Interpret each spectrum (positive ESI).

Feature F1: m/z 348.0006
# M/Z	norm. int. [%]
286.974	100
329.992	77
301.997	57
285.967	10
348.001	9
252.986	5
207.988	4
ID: Precursor loses H2O to 329.992, CH2O2 to 301.997. Tentative formulas, best first: C9H11NNaO10S+ (100% of fragment height); C11H10NO10S+ (100% of fragment height). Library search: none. Observed at 5.4 min.

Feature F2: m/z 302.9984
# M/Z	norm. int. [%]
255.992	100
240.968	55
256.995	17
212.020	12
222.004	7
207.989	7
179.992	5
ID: Tentative formulas, best first: C11H6ClF2N2O4+ (100% of fragment height). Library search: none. Observed at 6.3 min.

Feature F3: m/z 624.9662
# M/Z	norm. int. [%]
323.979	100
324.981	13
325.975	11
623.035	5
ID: Likely inorganic or metal-containing ion. (p = 0.80). Observed at 6.9 min.

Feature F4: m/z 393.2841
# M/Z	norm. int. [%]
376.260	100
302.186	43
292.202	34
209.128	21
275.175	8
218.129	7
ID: [M+NH4]+ of C21H33N3O3; best candidate, uncertain: CC(C)(C)C(=O)Nc1cc(NC(=O)C(C)(C)C)cc(NC(=O)C(C)(C)C)c1. Likely class: Benzene and substituted derivatives. (p = 0.64). Observed at 20.3 min.
Fragment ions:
376.260 C21H34N3O3+ (loss of NH3)
292.202 C16H26N3O2+
275.175 C16H23N2O2+
218.129 C12H16N3O+
209.128 C11H17N2O2+
Possible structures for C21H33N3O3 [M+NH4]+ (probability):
0.64 CC(C)(C)C(=O)Nc1cc(NC(=O)C(C)(C)C)cc(NC(=O)C(C)(C)C)c1
0.05 N-[3,5-bis(2-methylbutanoylamino)phenyl]-2-methylbutanamide, CCC(C)C(=O)Nc1cc(NC(=O)C(C)CC)cc(NC(=O)C(C)CC)c1
0.31 something else

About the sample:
Source: Burkholderia cenocepacia
MS platform: impact II
Preparation in this study: Cultures extracted by ethyl acetate liquid-liquid or C18 SPE; dried extracts in 80% MeOH; Kinetex C18 UHPLC, water/MeCN with formic acid, Bruker Impact II Qq-TOF, positive ESI, data-dependent MS/MS.
Medium: SCFM2
Time: 24 h
Dose: 30 uM
Extract: C18 solid-phase extraction
Strain: C5424
Study: Burkholderia trimethoprim SCFM2vsLB
Repository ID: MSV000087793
